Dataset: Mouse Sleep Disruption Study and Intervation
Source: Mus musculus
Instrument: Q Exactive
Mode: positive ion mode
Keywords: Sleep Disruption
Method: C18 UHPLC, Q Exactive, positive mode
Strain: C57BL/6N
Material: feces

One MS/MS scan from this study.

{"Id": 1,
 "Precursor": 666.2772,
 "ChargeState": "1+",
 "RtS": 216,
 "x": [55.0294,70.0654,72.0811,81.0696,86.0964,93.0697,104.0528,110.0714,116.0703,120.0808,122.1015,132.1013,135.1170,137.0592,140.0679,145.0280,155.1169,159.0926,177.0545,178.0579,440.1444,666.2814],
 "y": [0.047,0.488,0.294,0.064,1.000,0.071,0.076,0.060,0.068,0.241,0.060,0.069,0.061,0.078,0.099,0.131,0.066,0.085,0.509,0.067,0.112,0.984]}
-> Fragments with one fitting formula: 135.1170 C10H15+, 116.0703 C5H10NO2+, 93.0697 C7H9+, 86.0964 C5H12N+, 81.0696 C6H9+, 72.0811 C4H10N+, 70.0654 C4H8N+. Possible markers: 86.0964 (leucine or isoleucine immonium), 70.0654 (proline immonium).
